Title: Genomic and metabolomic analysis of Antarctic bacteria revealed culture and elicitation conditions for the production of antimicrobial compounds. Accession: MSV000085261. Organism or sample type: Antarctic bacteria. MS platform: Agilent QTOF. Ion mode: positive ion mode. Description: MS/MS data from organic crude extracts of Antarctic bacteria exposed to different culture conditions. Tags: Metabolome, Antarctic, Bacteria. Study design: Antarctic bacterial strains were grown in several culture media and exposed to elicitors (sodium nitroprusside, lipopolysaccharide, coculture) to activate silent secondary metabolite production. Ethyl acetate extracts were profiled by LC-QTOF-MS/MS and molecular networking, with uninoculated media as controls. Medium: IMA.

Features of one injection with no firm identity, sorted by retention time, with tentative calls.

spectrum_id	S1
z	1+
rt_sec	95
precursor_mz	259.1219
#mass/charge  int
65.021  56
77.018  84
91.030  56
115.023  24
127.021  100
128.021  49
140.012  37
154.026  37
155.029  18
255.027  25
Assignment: The ion is C18H15N2+. This scan alone may not settle the call. Some main peaks are unassigned, so the spectrum may be mixed.

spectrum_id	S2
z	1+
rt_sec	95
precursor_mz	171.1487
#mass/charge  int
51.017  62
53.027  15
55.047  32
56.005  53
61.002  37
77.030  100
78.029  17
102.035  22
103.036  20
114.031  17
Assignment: Best ion formula, uncertain: C9H19N2O+. This scan alone may not settle the call. Some main peaks are unassigned, so the spectrum may be mixed.

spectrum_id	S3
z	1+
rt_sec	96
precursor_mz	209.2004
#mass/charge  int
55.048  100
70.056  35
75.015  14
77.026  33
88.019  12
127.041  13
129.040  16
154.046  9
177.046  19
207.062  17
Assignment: Best ion formula, uncertain: C13H25N2+. This scan alone may not settle the call. Some main peaks are unassigned, so the spectrum may be mixed.

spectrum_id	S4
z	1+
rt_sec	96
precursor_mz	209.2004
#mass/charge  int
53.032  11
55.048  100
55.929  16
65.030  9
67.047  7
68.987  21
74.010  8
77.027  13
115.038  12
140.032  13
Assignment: Best ion formula, uncertain: C13H25N2+. This scan alone may not settle the call. Some main peaks are unassigned, so the spectrum may be mixed.

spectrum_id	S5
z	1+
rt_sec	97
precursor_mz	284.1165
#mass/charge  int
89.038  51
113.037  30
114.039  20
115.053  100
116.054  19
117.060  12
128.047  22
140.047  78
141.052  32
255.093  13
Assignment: No confident formula. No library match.

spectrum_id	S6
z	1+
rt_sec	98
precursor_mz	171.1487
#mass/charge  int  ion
51.022  90  C4H3+
52.025  20
62.014  15
63.023  100  C5H3+
64.024  28
70.067  13
78.050  30
102.031  19
127.891  18
128.064  25
Assignment: Ion C9H19N2O+, likely [M+H]+ of C9H18N2O; structure open. This scan alone may not settle the call.

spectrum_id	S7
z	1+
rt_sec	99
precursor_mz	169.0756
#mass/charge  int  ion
51.023  12  C4H3+
62.016  12
63.023  100  C5H3+
65.039  25  C5H5+
74.014  13
89.038  47  C7H5+ loss of C4H4N2
113.040  22
114.045  13
115.056  32
140.046  11
Assignment: Tentatively Norharman, c1ccc2c(c1)[nH]c1cnccc12 (C11H8N2, [M+H]+).
Structure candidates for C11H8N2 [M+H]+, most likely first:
  Norharman, c1ccc2c(c1)[nH]c1cnccc12: 52%
  C1=Cc2c[nH]c3cccc(c23)C=N1: 4%
  something else: 44%

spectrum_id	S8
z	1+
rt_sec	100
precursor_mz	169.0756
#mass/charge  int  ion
51.021  12  C4H3+
62.014  16
63.023  100  C5H3+
65.037  41  C5H5+
75.023  19
77.040  12  C6H5+ loss of C5H4N2
89.038  54  C7H5+ loss of C4H4N2
113.036  26
114.046  10
115.053  16  C9H7+ loss of C2H2N2
Assignment: Tentatively Norharman, c1ccc2c(c1)[nH]c1cnccc12 (C11H8N2, [M+H]+).
Structure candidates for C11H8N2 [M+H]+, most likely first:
  Norharman, c1ccc2c(c1)[nH]c1cnccc12: 53%
  C1=Cc2c[nH]c3cccc(c23)C=N1: 4%
  something else: 43%
